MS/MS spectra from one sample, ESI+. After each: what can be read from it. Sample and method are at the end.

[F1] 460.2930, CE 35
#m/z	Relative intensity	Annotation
363.3096	100	C20H43O5+ (H3NO3S lost)
89.0592	53	C4H9O2+
195.1219	26	C8H19O5+
133.0853	22	C6H13O3+
119.0848	20	C9H11+
71.0851	11	C5H11+
85.1006	7	C6H13+
135.0798	5	C9H11O+
177.1118	5	C8H17O4+
73.0281	4	C3H5O2+
Assignment: Likely CCCCCCCCCCCCOCCOCCOCCOCCOS(=O)(=O)O or a close isomer (C20H42O8S, [M+NH4]+). Class: Organic sulfuric acids and derivatives. Confidence 0.73. The spectrum may be mixed. It comes off at 114 s.
Ranked candidates for C20H42O8S [M+NH4]+: CCCCCCCCCCCCOCCOCCOCCOCCOS(=O)(=O)O: 0.73; something else: 0.27

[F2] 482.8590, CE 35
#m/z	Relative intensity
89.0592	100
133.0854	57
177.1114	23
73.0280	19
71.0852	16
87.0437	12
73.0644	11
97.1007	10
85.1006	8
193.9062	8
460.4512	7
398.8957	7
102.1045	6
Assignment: Formula: undetermined. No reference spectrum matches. The spectrum may be mixed. It comes off at 115 s.

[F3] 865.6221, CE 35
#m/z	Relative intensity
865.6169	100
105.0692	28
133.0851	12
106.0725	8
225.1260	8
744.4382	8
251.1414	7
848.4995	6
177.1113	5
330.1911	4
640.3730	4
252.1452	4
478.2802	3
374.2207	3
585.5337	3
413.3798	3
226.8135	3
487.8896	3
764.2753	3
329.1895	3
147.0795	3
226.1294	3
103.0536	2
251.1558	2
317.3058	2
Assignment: Formula: undetermined. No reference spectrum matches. It comes off at 108 s.

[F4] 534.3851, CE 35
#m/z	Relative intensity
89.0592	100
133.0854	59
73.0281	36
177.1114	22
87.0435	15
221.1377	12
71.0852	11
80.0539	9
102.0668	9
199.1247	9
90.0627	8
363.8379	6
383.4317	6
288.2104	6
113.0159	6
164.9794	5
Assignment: Formula: undetermined. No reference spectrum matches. The spectrum may be mixed. It comes off at 115 s.

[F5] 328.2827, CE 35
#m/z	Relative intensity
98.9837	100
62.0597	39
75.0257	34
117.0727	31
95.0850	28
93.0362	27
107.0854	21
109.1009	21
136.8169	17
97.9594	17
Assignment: The ion is C19H38NO3+. This scan alone may not settle the call. Much of the strong signal is not assigned to this ion. It comes off at 112 s.

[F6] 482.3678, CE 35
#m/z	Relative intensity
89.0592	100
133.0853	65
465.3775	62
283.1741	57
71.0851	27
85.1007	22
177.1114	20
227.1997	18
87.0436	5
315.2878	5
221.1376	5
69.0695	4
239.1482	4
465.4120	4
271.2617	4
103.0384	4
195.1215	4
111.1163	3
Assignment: Formula: undetermined. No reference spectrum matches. The spectrum may be mixed. It comes off at 109 s.

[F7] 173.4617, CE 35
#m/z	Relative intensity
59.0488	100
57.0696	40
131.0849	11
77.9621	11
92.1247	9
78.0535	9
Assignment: Formula: undetermined. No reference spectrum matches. It comes off at 109 s.

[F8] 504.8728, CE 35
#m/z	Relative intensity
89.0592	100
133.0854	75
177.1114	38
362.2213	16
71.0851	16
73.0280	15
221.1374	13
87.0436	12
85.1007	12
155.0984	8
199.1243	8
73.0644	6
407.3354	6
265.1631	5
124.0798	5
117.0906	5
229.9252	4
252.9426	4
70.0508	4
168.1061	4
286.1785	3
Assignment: Formula: undetermined. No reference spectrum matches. The spectrum may be mixed. It comes off at 114 s.

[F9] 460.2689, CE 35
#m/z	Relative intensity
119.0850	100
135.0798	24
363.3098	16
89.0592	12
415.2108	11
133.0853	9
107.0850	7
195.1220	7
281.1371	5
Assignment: Losses from the precursor: C2H7N to 415.2108. Tentative formulas, best first: C26H38NO6+, score 0.42. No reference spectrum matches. It comes off at 111 s.

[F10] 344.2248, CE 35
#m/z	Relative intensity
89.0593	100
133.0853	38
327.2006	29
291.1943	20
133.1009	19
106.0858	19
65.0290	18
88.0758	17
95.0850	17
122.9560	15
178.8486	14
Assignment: Formula: undetermined. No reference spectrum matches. It comes off at 113 s.

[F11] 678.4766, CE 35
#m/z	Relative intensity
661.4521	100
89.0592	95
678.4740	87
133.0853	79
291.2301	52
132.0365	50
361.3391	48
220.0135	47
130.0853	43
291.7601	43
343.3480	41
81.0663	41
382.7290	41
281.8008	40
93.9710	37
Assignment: Best ion formula, uncertain: C35H68NO11+. It comes off at 115 s.

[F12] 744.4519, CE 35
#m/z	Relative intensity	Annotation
89.0592	100	C4H9O2+
133.0853	94	C6H13O3+
727.5544	68
177.1114	42	C8H17O4+
313.3091	27	C20H41O2+
105.0693	19	C8H9+
357.3351	18	C22H45O3+
117.0904	14	C6H13O2+
85.1007	13	C6H13+
227.1999	13	C14H27O2+
87.0436	11	C4H7O2+
121.0642	11	C8H9O+
221.1376	10	C10H21O5+
503.3051	8	C22H47O12+
727.4258	8
269.1526	8	C18H21O2+
97.1007	7	C7H13+
744.4554	7	C38H66NO13+ (precursor)
309.1895	7	C14H29O7+
283.1745	6	C12H27O7+
161.1164	5	C8H17O3+
269.2829	5	C18H37O+
225.2571	4	C16H33+
147.0798	4	C10H11O+
327.1989	4
381.0344	4
111.1165	4
223.1113	3
Assignment: C38H66NO13+; most likely C38H62O13 as [M+NH4]+. No structure assigned. This scan alone may not settle the call. Confidence 0.83. The spectrum may be mixed. It comes off at 112 s.
Ranked candidates for C38H62O13 [M+NH4]+: CC(c1ccccc1)c1ccc(OCCOCCOCCOCCOCCOCCOCCOCCOCCOCCOCCOCCO)cc1 (in silico): 0.10; OCCOCCOCCOCCOCCOCCOCCOCCOCCOCCOCCOCCOc1ccc(CCc2ccccc2)cc1 (in silico): 0.04; something else: 0.86

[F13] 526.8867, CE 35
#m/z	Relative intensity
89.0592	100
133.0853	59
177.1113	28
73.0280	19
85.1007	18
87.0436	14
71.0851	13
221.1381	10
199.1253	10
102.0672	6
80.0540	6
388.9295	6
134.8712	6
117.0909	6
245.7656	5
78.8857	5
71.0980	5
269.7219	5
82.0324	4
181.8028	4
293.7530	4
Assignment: Formula: undetermined. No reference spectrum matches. The spectrum may be mixed. It comes off at 116 s.

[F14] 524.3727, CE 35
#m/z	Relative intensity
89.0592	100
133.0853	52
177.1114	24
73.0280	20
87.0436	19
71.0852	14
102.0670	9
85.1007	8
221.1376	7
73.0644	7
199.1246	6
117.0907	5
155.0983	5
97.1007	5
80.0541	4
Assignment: Reads as multiply charged ion. This ion alone may not settle the call. Confidence 0.90. It comes off at 116 s.

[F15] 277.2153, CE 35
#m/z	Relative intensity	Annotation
157.0489	100
133.0490	38
93.0694	35	C7H9+
277.2156	26	C18H29O2+ (precursor)
171.1374	21	C10H19O2+
79.0539	20	C6H7+
129.0177	19
107.0850	18	C8H11+
67.0538	18	C5H7+
121.1007	17	C9H13+
95.0850	15	C7H11+
81.0695	15	C6H9+
57.0695	14	C4H9+
135.1163	14	C10H15+
89.0593	10
105.0177	10
91.0537	10	C7H7+
105.0695	9	C8H9+
149.1320	8	C11H17+
133.1005	8	C10H13+
71.0852	7	C5H11+
59.0488	7	C3H7O+
68.9968	7	C3HO2+
119.0850	7	C9H11+
109.1007	7	C8H13+
139.0020	7
111.0074	6
85.1006	6	C6H13+
Assignment: The ion is C18H29O2+. Confidence 0.98. It comes off at 109 s.

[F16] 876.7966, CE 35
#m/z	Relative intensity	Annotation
577.5166	100	C37H69O4+
603.5317	62	C39H71O4+
133.0849	52
859.6315	27
177.1111	26
313.3086	18	C20H41O2+
357.3353	11	C22H45O3+
221.1373	10
95.0848	9	C7H11+
117.0901	9	C6H13O2+
579.5246	8
575.5009	7	C37H67O4+
635.3813	7
97.1004	7	C7H13+
576.5032	6
309.1900	5
131.0694	5	C6H11O3+
353.2153	4
578.5190	4
109.1003	4
265.2518	4
161.1160	4
602.5197	4
121.1004	3
219.1198	3
742.2623	3
541.3549	3
269.2816	3
Assignment: Best ion formula, uncertain: C55H106NO6+. The spectrum may be mixed. It comes off at 110 s.

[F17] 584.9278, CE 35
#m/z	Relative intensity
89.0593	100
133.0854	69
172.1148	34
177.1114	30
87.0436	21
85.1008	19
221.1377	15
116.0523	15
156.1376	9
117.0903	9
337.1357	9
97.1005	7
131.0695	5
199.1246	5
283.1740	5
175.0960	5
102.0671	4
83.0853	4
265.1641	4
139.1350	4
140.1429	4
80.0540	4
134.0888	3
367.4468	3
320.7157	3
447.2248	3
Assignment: Reads as multiply charged ion. This ion alone may not settle the call. Confidence 0.90. It comes off at 116 s.

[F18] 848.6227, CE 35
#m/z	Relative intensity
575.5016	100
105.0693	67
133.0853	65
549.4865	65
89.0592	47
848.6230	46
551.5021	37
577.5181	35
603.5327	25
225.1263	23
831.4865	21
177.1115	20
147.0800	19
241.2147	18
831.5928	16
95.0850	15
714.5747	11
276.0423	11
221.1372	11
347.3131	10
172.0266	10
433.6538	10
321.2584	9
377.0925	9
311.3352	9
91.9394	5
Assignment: Formula: undetermined. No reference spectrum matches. It comes off at 117 s.

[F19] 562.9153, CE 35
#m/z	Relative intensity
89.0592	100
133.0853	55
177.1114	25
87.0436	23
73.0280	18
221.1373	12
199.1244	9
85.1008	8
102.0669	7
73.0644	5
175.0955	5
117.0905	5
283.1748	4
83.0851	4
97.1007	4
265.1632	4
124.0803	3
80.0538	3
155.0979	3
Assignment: Formula: undetermined. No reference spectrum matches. The spectrum may be mixed. It comes off at 116 s.

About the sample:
Sample origin: Homo sapiens
Instrument: Obitrap ID-X Tribrid
Sample metadata: decomposition stage: Fresh; method: HILIC, positive ESI, metabolomics; clinical group: deceased body donor; material: tibial bone; time: 2-10 days (fresh, pre-placement)
Study: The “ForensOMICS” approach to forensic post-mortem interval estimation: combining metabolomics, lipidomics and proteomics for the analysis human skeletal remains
